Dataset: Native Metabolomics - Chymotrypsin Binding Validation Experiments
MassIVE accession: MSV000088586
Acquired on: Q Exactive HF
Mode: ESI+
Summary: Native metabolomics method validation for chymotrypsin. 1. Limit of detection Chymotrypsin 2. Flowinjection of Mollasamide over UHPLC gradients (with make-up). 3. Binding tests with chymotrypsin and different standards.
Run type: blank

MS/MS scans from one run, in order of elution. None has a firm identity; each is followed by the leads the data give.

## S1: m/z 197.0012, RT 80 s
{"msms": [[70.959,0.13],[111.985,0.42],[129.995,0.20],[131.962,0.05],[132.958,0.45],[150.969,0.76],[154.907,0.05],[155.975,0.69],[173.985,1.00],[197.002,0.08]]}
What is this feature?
Likely inorganic or metal-containing ion.

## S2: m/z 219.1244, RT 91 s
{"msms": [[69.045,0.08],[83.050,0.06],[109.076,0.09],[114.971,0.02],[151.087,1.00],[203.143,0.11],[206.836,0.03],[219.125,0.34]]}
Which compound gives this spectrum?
Best ion formula, uncertain: C11H15N4O+.
Peak assignments: 69.045 C3H5N2+; 83.050 C5H7O+; 109.076 C6H9N2+; 151.087 C8H11N2O+; 219.125 precursor

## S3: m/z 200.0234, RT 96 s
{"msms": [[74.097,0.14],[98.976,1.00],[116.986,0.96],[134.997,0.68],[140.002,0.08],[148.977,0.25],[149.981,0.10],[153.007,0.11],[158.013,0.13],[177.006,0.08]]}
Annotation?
Likely inorganic or metal-containing ion.

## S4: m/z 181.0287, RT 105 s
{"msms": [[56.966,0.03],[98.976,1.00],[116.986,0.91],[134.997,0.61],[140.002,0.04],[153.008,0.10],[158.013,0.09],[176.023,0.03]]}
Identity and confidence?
Reads as calcium adduct ion (CaC9H10Na+).

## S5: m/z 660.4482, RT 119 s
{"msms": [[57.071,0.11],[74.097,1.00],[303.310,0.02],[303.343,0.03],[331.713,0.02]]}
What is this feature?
Candidate ion formulas, none certain: C38H62NO8+, score 0.46.

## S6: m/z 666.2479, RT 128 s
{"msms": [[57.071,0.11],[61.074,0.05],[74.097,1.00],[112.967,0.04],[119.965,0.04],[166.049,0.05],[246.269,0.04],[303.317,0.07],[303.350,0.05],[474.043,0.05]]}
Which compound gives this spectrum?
No annotation.

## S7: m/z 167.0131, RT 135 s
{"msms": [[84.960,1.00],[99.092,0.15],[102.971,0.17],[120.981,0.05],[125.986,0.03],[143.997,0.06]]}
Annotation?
Likely inorganic or metal-containing ion.

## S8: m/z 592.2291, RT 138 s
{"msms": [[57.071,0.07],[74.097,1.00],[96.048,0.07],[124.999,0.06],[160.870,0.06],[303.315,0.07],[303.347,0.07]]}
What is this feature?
Unassigned.

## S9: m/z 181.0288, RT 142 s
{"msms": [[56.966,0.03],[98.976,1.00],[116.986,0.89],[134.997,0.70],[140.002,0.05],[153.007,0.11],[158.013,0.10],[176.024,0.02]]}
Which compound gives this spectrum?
Reads as calcium adduct ion (CaC9H10Na+).

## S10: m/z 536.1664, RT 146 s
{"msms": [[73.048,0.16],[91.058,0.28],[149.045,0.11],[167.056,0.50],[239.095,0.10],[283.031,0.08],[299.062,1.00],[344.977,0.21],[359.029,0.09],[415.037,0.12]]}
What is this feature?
Likely siloxane background ion.

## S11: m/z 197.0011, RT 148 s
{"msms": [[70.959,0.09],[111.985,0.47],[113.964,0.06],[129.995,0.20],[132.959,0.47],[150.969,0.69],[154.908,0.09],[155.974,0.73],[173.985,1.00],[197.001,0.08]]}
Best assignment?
Likely inorganic or metal-containing ion.

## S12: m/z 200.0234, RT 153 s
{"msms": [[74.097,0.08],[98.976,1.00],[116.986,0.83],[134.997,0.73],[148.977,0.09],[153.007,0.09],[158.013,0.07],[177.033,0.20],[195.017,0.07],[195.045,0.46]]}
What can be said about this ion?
Likely inorganic or metal-containing ion.

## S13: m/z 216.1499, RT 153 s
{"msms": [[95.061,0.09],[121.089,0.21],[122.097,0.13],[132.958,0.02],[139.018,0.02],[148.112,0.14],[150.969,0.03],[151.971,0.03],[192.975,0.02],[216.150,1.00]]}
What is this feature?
Likely formula C13H17N3 ([M+H]+, ion C13H18N3+).
Peak assignments: 95.061 C5H7N2+; 121.089 C8H11N+•; 122.097 C8H12N+; 148.112 C10H14N+; 216.150 precursor

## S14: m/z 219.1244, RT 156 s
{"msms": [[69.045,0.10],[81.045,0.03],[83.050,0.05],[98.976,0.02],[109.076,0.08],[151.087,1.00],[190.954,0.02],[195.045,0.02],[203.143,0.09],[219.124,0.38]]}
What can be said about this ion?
Best ion formula, uncertain: C11H15N4O+.
Peak assignments: 69.045 C3H5N2+; 83.050 C5H7O+; 109.076 C6H9N2+; 151.087 C8H11N2O+; 219.124 precursor

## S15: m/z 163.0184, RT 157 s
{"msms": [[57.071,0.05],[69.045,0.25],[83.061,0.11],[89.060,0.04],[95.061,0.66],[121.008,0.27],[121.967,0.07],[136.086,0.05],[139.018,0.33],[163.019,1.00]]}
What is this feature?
Neutral losses: C2H2O to 121.008, SO3 to 83.061.

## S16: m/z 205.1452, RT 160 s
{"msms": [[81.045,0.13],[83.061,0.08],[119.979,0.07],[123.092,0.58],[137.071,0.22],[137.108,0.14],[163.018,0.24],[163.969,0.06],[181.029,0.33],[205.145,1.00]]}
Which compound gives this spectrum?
Not annotated.

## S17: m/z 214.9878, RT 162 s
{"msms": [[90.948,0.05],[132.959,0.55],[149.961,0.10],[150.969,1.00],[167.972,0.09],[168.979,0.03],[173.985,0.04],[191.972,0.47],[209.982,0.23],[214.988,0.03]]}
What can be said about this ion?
Likely inorganic or metal-containing ion.

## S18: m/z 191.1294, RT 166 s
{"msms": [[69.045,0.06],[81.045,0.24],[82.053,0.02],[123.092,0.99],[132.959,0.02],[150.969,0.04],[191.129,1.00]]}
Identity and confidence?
Tentatively 1-(4-imidazol-1-ylbutyl)imidazole, c1cn(CCCCn2ccnc2)cn1 (C10H14N4, [M+H]+). Class: Azoles.
Possible structures for C10H14N4 [M+H]+ (probability): 1-(4-imidazol-1-ylbutyl)imidazole, c1cn(CCCCn2ccnc2)cn1: 67%; 2-[4-(1H-imidazol-2-yl)butyl]-1H-imidazole, c1c[nH]c(CCCCc2ncc[nH]2)n1: 6%; other: 27%
Peak assignments: 69.045 C3H5N2+; 81.045 C4H5N2+; 123.092 C7H11N2+; 191.129 precursor

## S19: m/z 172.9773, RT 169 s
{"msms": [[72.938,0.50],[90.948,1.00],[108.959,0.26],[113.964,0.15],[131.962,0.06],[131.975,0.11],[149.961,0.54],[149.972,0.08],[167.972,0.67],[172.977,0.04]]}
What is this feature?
Likely inorganic or metal-containing ion.

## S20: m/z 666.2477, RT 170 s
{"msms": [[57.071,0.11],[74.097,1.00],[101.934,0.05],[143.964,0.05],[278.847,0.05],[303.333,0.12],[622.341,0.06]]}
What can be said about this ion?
Not annotated.

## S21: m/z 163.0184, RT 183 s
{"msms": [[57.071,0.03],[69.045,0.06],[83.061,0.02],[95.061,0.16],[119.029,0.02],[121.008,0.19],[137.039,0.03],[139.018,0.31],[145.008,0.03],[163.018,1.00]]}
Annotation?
Neutral losses: H2O to 145.008, C2H2O to 121.008.

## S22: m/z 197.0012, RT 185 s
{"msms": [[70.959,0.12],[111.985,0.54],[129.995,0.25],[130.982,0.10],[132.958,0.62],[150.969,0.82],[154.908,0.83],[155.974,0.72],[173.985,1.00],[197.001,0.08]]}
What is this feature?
Likely inorganic or metal-containing ion.

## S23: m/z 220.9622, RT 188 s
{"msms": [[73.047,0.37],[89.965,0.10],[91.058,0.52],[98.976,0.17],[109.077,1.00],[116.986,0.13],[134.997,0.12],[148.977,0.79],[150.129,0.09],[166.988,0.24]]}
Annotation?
Unknown.

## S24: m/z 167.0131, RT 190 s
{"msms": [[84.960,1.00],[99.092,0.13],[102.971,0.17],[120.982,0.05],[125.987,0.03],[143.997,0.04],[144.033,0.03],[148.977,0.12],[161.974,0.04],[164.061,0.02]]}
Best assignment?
Likely inorganic or metal-containing ion.

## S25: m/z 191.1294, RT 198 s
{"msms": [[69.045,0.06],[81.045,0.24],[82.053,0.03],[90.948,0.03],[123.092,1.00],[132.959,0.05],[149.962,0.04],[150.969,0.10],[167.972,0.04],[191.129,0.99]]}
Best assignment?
Tentatively 1-(4-imidazol-1-ylbutyl)imidazole, c1cn(CCCCn2ccnc2)cn1 (C10H14N4, [M+H]+). Class: Azoles.
Possible structures for C10H14N4 [M+H]+ (probability): 1-(4-imidazol-1-ylbutyl)imidazole, c1cn(CCCCn2ccnc2)cn1: 67%; 2-[4-(1H-imidazol-2-yl)butyl]-1H-imidazole, c1c[nH]c(CCCCc2ncc[nH]2)n1: 6%; other: 27%
Peak assignments: 69.045 C3H5N2+; 81.045 C4H5N2+; 123.092 C7H11N2+; 191.129 precursor

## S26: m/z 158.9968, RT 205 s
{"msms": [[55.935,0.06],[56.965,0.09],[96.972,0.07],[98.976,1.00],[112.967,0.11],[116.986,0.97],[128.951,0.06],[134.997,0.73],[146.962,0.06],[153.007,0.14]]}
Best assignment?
Likely inorganic or metal-containing ion.

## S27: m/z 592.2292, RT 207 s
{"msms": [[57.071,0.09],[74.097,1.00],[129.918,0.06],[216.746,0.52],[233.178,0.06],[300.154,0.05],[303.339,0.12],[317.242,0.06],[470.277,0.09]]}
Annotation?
No annotation.

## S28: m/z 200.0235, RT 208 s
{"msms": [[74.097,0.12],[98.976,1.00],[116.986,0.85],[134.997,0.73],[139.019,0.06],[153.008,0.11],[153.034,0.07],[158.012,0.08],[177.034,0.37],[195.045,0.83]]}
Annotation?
Reads as calcium adduct ion (CaC6H10NO4+).

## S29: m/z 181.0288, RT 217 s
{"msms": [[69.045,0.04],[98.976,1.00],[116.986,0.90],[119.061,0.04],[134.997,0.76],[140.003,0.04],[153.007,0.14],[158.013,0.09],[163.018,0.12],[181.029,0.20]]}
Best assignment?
Reads as calcium adduct ion (CaC9H10Na+).

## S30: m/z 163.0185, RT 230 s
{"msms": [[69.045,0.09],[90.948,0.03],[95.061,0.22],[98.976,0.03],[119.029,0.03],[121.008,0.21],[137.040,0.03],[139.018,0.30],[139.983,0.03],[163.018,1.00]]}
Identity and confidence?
Neutral losses: C2H2O to 121.008.
